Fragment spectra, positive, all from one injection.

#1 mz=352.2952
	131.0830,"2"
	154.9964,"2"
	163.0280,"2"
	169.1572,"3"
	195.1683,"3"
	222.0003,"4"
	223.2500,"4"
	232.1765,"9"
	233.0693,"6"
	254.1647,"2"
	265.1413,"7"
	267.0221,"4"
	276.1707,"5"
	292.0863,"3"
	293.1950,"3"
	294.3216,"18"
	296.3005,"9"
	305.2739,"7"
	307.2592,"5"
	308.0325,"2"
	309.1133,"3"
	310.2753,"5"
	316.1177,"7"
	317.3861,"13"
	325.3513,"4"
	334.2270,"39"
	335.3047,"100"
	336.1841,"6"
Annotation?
Best ion formula, uncertain: C20H38N3O2+. This scan alone may not settle the call. Some main peaks are unassigned, so the spectrum may be mixed. Eluted at 717 s.

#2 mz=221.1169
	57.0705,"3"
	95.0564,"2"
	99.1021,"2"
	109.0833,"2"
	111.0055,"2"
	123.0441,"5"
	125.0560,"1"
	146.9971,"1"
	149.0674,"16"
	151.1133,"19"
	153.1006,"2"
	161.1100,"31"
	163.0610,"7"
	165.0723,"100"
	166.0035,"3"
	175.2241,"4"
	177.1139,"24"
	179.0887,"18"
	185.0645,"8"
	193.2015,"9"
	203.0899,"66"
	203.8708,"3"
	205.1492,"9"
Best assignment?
Ion formula C13H17O3+; adduct and structure open. This scan alone may not settle the call. Some main peaks are unassigned, so the spectrum may be mixed. Eluted at 719 s.

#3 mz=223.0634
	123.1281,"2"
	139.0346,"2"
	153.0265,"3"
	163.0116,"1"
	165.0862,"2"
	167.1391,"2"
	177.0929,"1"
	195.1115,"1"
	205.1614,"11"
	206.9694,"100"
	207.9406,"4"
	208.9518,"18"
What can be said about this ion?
Likely siloxane background ion. This scan alone may not settle the call. Eluted at 726 s.

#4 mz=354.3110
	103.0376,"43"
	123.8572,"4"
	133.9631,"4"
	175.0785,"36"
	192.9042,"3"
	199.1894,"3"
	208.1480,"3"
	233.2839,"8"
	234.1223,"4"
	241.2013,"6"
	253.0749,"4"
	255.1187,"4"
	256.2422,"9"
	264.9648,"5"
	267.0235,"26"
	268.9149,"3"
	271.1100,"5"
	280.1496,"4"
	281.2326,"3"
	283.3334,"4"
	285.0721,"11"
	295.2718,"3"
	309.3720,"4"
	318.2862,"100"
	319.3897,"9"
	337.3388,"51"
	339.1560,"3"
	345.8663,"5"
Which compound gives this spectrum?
Likely siloxane background ion. This scan alone may not settle the call. Eluted at 728 s.

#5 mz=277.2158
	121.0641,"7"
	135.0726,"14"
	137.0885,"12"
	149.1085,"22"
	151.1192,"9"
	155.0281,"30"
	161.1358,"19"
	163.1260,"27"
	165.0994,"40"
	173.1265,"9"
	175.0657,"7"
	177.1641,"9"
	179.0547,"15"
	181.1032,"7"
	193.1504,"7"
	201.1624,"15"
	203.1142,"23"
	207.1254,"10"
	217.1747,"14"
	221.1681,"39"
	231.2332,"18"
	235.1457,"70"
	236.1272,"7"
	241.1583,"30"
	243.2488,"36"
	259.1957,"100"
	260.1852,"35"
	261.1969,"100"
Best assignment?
Ion formula C18H29O2+; adduct and structure open. This scan alone may not settle the call. Some main peaks are unassigned, so the spectrum may be mixed. Eluted at 729 s.

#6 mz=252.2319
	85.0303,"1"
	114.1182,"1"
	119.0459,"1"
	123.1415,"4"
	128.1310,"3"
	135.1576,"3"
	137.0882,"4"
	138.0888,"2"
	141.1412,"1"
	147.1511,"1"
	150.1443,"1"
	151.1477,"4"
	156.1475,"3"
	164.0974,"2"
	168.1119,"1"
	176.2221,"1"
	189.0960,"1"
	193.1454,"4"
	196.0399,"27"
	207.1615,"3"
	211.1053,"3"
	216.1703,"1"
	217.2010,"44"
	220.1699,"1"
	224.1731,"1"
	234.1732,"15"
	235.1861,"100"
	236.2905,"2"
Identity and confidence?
Best ion formula, uncertain: C16H30NO+. Another ion of the same compound would help confirm this. Some main peaks are unassigned, so the spectrum may be mixed. Eluted at 732 s.

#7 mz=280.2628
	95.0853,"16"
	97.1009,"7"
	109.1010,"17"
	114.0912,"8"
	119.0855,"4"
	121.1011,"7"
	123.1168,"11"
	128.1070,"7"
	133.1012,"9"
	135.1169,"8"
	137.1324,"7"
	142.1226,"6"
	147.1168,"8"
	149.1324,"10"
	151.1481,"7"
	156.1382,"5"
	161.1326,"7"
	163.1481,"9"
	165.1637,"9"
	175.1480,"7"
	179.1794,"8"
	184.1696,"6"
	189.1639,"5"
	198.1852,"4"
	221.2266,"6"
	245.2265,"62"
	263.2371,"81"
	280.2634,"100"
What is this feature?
Tentatively the lipid FA 18:2 amide (C18H33NO, [M+H]+). Eluted at 733 s.
Peak formulas, by exact mass: 95.0853 C7H11+; 97.1009 C7H13+; 109.1010 C8H13+; 114.0912 C6H12NO+; 119.0855 C9H11+; 121.1011 C9H13+; 123.1168 C9H15+; 128.1070 C7H14NO+; 133.1012 C10H13+; 135.1169 C10H15+; 137.1324 C10H17+; 142.1226 C8H16NO+; 147.1168 C11H15+; 149.1324 C11H17+; 151.1481 C11H19+; 156.1382 C9H18NO+; 163.1481 C12H19+; 165.1637 C12H21+; 179.1794 C13H23+; 184.1696 C11H22NO+ (C7H12 lost); 198.1852 C12H24NO+ (C6H10 lost); 221.2266 C16H29+ (C2H5NO lost); 245.2265 C18H29+ (H2O + NH3 lost); 263.2371 C18H31O+ (NH3 lost); 280.2634 precursor

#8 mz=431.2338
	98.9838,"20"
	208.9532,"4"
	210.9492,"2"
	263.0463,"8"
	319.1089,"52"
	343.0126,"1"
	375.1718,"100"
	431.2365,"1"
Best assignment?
Losses from the precursor: C4H8 to 375.1718. Formula candidates: C25H36O4P+ 0.35. Eluted at 734 s.

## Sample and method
Organism: Homo sapiens
Mass spectrometer: LTQ Orbitrap Velos
Sample metadata: treatment: MERS-CoV delta16 mutant infection; material: Calu-3 2B4 cells; method: lipidomics, positive mode; time: 3 hours
Data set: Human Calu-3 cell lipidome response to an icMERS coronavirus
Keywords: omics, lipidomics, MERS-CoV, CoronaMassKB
